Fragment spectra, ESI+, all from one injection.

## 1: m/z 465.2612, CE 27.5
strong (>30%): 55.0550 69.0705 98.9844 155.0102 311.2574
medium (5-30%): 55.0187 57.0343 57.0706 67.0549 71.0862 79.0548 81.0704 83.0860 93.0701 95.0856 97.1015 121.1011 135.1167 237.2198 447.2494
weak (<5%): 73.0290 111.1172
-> Likely the lipid LPG 16:1 (C22H43O9P, [M+H-H2O]+). Confidence 0.70.
Fragment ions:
  m/z 447.2494 C22H40O7P+ (H2O lost)
  m/z 311.2574 C19H35O3+
  m/z 155.0102 C3H8O5P+
  m/z 135.1167 C10H15+
  m/z 121.1011 C9H13+
  m/z 111.1172 C8H15+
  m/z 98.9844 H4O4P+
  m/z 97.1015 C7H13+
  m/z 95.0856 C7H11+
  m/z 93.0701 C7H9+
  m/z 83.0860 C6H11+
  m/z 81.0704 C6H9+
  m/z 79.0548 C6H7+
  m/z 73.0290 C3H5O2+
  m/z 71.0862 C5H11+
  m/z 69.0705 C5H9+
  m/z 67.0549 C5H7+
  m/z 57.0706 C4H9+
  m/z 57.0343 C3H5O+
  m/z 55.0550 C4H7+
  m/z 55.0187 C3H3O+

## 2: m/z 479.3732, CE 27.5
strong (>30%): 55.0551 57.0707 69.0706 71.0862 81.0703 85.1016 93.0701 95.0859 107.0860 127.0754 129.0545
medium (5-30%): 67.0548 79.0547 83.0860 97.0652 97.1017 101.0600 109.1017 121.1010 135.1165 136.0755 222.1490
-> Low-mass fragments fit 136.0755 C8H10NO+, 135.1165 C10H15+, 129.0545 C6H9O3+, 127.0754 C7H11O2+, 121.1010 C9H13+, 109.1017 C8H13+, 107.0860 C8H11+, 101.0600 C5H9O2+, 97.1017 C7H13+, 97.0652 C6H9O+, 95.0859 C7H11+, 93.0701 C7H9+, 85.1016 C6H13+, 83.0860 C6H11+, 81.0703 C6H9+, 79.0547 C6H7+, 71.0862 C5H11+, 69.0706 C5H9+, 67.0548 C5H7+. Commonly read as 136.0755 (tyrosine immonium), though other structures fit. No formula scored well. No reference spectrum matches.

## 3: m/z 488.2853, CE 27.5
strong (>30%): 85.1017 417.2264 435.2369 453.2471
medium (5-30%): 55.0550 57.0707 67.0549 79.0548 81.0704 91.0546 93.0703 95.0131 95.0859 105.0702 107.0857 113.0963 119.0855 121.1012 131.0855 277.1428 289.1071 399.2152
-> Likely formula C24H38O9 ([M+NH4]+, ion C24H42NO9+). Confidence 0.83.
Fragment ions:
  m/z 453.2471 C24H37O8+ (H2O + NH3 lost)
  m/z 435.2369 C24H35O7+ (2 H2O + NH3 lost)
  m/z 417.2264 C24H33O6+ (H9NO3 lost)
  m/z 131.0855 C10H11+
  m/z 121.1012 C9H13+
  m/z 119.0855 C9H11+
  m/z 113.0963 C7H13O+
  m/z 107.0857 C8H11+
  m/z 105.0702 C8H9+
  m/z 95.0859 C7H11+
  m/z 95.0131 C5H3O2+
  m/z 93.0703 C7H9+
  m/z 91.0546 C7H7+
  m/z 85.1017 C6H13+
  m/z 81.0704 C6H9+
  m/z 79.0548 C6H7+
  m/z 67.0549 C5H7+
  m/z 57.0707 C4H9+
  m/z 55.0550 C4H7+

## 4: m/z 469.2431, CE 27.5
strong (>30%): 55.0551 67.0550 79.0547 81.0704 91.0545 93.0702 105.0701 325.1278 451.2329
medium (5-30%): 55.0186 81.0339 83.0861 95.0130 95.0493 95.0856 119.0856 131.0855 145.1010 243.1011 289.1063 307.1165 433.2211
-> Likely formula C24H36O9 ([M+H]+, ion C24H37O9+). Confidence 0.82.
Fragment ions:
  m/z 451.2329 C24H35O8+ (H2O lost)
  m/z 433.2211 C24H33O7+ (2 H2O lost)
  m/z 325.1278 C16H21O7+
  m/z 243.1011 C15H15O3+
  m/z 145.1010 C11H13+
  m/z 131.0855 C10H11+
  m/z 119.0856 C9H11+
  m/z 105.0701 C8H9+
  m/z 95.0856 C7H11+
  m/z 95.0493 C6H7O+
  m/z 95.0130 C5H3O2+
  m/z 93.0702 C7H9+
  m/z 91.0545 C7H7+
  m/z 83.0861 C6H11+
  m/z 81.0704 C6H9+
  m/z 81.0339 C5H5O+
  m/z 79.0547 C6H7+
  m/z 67.0550 C5H7+
  m/z 55.0551 C4H7+
  m/z 55.0186 C3H3O+

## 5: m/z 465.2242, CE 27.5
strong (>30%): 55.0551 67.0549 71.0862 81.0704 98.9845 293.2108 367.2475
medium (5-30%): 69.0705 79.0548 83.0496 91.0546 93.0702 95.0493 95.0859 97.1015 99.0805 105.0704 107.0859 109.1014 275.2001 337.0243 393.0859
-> Losses from the precursor: H3PO4 to 367.2475. Tentative formulas, best first: C21H38O9P+, score 0.86. The first would be C21H37O9P as [M+H]+. Assuming C21H38O9P+: fragment formulas: 367.2475 C21H35O5+, 293.2108 C18H29O3+, 275.2001 C18H27O2+, 109.1014 C8H13+, 107.0859 C8H11+, 105.0704 C8H9+, 99.0805 C6H11O+, 98.9845 H4O4P+, 97.1015 C7H13+, 95.0859 C7H11+, 95.0493 C6H7O+, 93.0702 C7H9+, 91.0546 C7H7+, 83.0496 C5H7O+, 81.0704 C6H9+, 79.0548 C6H7+, 71.0862 C5H11+, 69.0705 C5H9+, 67.0549 C5H7+, 55.0551 C4H7+. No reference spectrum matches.

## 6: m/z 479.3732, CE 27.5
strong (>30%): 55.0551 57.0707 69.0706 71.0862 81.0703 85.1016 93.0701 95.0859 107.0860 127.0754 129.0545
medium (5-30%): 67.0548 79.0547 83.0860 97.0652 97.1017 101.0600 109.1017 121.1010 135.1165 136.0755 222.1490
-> Low-mass fragments fit 136.0755 C8H10NO+, 135.1165 C10H15+, 129.0545 C6H9O3+, 127.0754 C7H11O2+, 121.1010 C9H13+, 109.1017 C8H13+, 107.0860 C8H11+, 101.0600 C5H9O2+, 97.1017 C7H13+, 97.0652 C6H9O+, 95.0859 C7H11+, 93.0701 C7H9+, 85.1016 C6H13+, 83.0860 C6H11+, 81.0703 C6H9+, 79.0547 C6H7+, 71.0862 C5H11+, 69.0706 C5H9+, 67.0548 C5H7+. Commonly read as 136.0755 (tyrosine immonium), though other structures fit. No formula scored well. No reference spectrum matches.

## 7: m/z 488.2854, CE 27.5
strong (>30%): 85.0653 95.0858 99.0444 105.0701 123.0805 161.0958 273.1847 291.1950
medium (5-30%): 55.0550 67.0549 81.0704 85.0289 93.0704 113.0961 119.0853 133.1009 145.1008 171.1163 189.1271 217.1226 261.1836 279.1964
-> Likely formula C24H38O9 ([M+NH4]+, ion C24H42NO9+). Confidence 0.86.
Fragment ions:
  m/z 291.1950 C18H27O3+
  m/z 279.1964 C17H27O3+
  m/z 217.1226 C14H17O2+
  m/z 189.1271 C13H17O+
  m/z 171.1163 C13H15+
  m/z 161.0958 C11H13O+
  m/z 145.1008 C11H13+
  m/z 133.1009 C10H13+
  m/z 123.0805 C8H11O+
  m/z 119.0853 C9H11+
  m/z 113.0961 C7H13O+
  m/z 105.0701 C8H9+
  m/z 99.0444 C5H7O2+
  m/z 95.0858 C7H11+
  m/z 93.0704 C7H9+
  m/z 85.0653 C5H9O+
  m/z 85.0289 C4H5O2+
  m/z 81.0704 C6H9+
  m/z 67.0549 C5H7+
  m/z 55.0550 C4H7+

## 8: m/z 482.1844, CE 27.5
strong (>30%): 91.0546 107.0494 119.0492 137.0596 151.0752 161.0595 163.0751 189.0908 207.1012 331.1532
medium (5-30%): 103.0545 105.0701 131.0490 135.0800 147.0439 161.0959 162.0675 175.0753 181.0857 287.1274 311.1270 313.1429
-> Tentative composition C23H32NO8S+. Confidence 0.83.
Fragment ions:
  m/z 331.1532 C19H23O5+
  m/z 313.1429 C19H21O4+
  m/z 311.1270 C19H19O4+
  m/z 287.1274 C17H19O4+
  m/z 207.1012 C12H15O3+
  m/z 189.0908 C12H13O2+
  m/z 181.0857 C10H13O3+
  m/z 175.0753 C11H11O2+
  m/z 163.0751 C10H11O2+
  m/z 162.0675 C10H10O2+•
  m/z 161.0959 C11H13O+
  m/z 161.0595 C10H9O2+
  m/z 151.0752 C9H11O2+
  m/z 147.0439 C9H7O2+
  m/z 137.0596 C8H9O2+
  m/z 135.0800 C9H11O+
  m/z 131.0490 C9H7O+
  m/z 119.0492 C8H7O+
  m/z 107.0494 C7H7O+
  m/z 105.0701 C8H9+
  m/z 103.0545 C8H7+
  m/z 91.0546 C7H7+

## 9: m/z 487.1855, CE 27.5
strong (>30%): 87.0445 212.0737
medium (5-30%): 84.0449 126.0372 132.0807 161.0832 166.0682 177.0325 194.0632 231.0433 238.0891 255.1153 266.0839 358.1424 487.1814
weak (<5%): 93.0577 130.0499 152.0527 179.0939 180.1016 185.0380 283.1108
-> Likely formula C20H30N4O8S ([M+H]+, ion C20H31N4O8S+). Class: Carboxylic acids and derivatives. Confidence 0.81.
Fragment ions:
  m/z 487.1814 precursor
  m/z 358.1424 C15H24N3O5S+
  m/z 283.1108 C13H19N2O3S+
  m/z 238.0891 C12H16NO2S+
  m/z 212.0737 C10H14NO2S+
  m/z 194.0632 C10H12NOS+
  m/z 180.1016 C10H14NO2+
  m/z 177.0325 C5H9N2O3S+
  m/z 166.0682 C9H12NS+
  m/z 161.0832 C8H9N4+
  m/z 132.0807 C9H10N+
  m/z 130.0499 C5H8NO3+
  m/z 126.0372 C6H8NS+
  m/z 87.0445 C4H7O2+
  m/z 84.0449 C4H6NO+

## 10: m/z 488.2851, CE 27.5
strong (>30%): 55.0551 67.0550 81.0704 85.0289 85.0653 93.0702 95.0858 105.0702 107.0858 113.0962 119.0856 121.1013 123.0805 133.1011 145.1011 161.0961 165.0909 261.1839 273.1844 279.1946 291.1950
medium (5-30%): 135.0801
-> Likely formula C24H38O9 ([M+NH4]+, ion C24H42NO9+). Confidence 0.86.
Fragment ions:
  m/z 291.1950 C18H27O3+
  m/z 279.1946 C17H27O3+
  m/z 165.0909 C10H13O2+
  m/z 161.0961 C11H13O+
  m/z 145.1011 C11H13+
  m/z 135.0801 C9H11O+
  m/z 133.1011 C10H13+
  m/z 123.0805 C8H11O+
  m/z 121.1013 C9H13+
  m/z 119.0856 C9H11+
  m/z 113.0962 C7H13O+
  m/z 107.0858 C8H11+
  m/z 105.0702 C8H9+
  m/z 95.0858 C7H11+
  m/z 93.0702 C7H9+
  m/z 85.0653 C5H9O+
  m/z 85.0289 C4H5O2+
  m/z 81.0704 C6H9+
  m/z 67.0550 C5H7+
  m/z 55.0551 C4H7+

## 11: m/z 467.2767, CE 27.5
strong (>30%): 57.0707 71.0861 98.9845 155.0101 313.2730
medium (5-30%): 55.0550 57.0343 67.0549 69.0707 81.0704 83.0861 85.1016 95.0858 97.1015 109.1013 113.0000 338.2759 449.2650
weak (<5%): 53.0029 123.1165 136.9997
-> Tentative composition C22H44O8P+. Confidence 0.68.
Fragment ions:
  m/z 449.2650 C22H42O7P+ (H2O lost)
  m/z 313.2730 C19H37O3+
  m/z 155.0101 C3H8O5P+
  m/z 136.9997 C3H6O4P+
  m/z 113.0000 CH6O4P+
  m/z 109.1013 C8H13+
  m/z 98.9845 H4O4P+
  m/z 97.1015 C7H13+
  m/z 95.0858 C7H11+
  m/z 85.1016 C6H13+
  m/z 83.0861 C6H11+
  m/z 81.0704 C6H9+
  m/z 71.0861 C5H11+
  m/z 69.0707 C5H9+
  m/z 67.0549 C5H7+
  m/z 57.0707 C4H9+
  m/z 57.0343 C3H5O+
  m/z 55.0550 C4H7+

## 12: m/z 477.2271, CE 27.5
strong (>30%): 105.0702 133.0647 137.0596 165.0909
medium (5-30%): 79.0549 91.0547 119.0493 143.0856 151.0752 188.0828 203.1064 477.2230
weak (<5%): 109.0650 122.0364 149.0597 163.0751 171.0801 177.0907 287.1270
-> Tentative formulas, best first: C29H33O6+, score 0.80. Assuming C29H33O6+: peaks explained: 203.1064 C13H15O2+, 171.0801 C12H11O+, 165.0909 C10H13O2+, 163.0751 C10H11O2+, 151.0752 C9H11O2+, 149.0597 C9H9O2+, 143.0856 C11H11+, 137.0596 C8H9O2+, 133.0647 C9H9O+, 119.0493 C8H7O+, 105.0702 C8H9+, 91.0547 C7H7+, 79.0549 C6H7+. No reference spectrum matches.

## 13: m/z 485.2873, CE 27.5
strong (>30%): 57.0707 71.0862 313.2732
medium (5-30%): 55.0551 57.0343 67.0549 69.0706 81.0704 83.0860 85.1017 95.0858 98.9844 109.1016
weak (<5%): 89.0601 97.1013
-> A weak lead: LPG 16:0, C22H45O9P, [M+H]+. Confidence 0.67.
Fragment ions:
  m/z 313.2732 C19H37O3+
  m/z 109.1016 C8H13+
  m/z 98.9844 H4O4P+
  m/z 97.1013 C7H13+
  m/z 95.0858 C7H11+
  m/z 85.1017 C6H13+
  m/z 83.0860 C6H11+
  m/z 81.0704 C6H9+
  m/z 71.0862 C5H11+
  m/z 69.0706 C5H9+
  m/z 67.0549 C5H7+
  m/z 57.0707 C4H9+
  m/z 57.0343 C3H5O+
  m/z 55.0551 C4H7+

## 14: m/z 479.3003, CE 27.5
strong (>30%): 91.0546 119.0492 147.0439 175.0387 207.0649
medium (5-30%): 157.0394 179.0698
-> Tentatively 16-sinapoyloxypalmitic acid, COc1cc(C=CC(=O)OCCCCCCCCCCCCCCCC(=O)O)cc(OC)c1O or a related isomer (C27H42O7, [M+H]+). Confidence 0.52.
Structure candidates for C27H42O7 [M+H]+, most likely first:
  40% 16-sinapoyloxypalmitic acid, COc1cc(C=CC(=O)OCCCCCCCCCCCCCCCC(=O)O)cc(OC)c1O
  60% other
Fragment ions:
  m/z 207.0649 C11H11O4+
  m/z 179.0698 C10H11O3+
  m/z 175.0387 C10H7O3+
  m/z 147.0439 C9H7O2+
  m/z 119.0492 C8H7O+
  m/z 91.0546 C7H7+

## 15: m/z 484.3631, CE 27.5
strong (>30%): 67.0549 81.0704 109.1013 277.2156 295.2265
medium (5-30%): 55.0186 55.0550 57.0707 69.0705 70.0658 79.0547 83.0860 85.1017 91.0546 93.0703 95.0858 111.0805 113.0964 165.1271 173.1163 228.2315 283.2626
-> Tentative composition C27H50NO6+. Confidence 0.78.
Fragment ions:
  m/z 295.2265 C18H31O3+
  m/z 283.2626 C18H35O2+
  m/z 277.2156 C18H29O2+
  m/z 228.2315 C14H30NO+
  m/z 165.1271 C11H17O+
  m/z 113.0964 C7H13O+
  m/z 111.0805 C7H11O+
  m/z 109.1013 C8H13+
  m/z 95.0858 C7H11+
  m/z 93.0703 C7H9+
  m/z 91.0546 C7H7+
  m/z 85.1017 C6H13+
  m/z 83.0860 C6H11+
  m/z 81.0704 C6H9+
  m/z 79.0547 C6H7+
  m/z 69.0705 C5H9+
  m/z 67.0549 C5H7+
  m/z 57.0707 C4H9+
  m/z 55.0550 C4H7+
  m/z 55.0186 C3H3O+

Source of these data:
Species named by the depositors: Cycas revoluta
Mass spectrometer: Q Exactive
Data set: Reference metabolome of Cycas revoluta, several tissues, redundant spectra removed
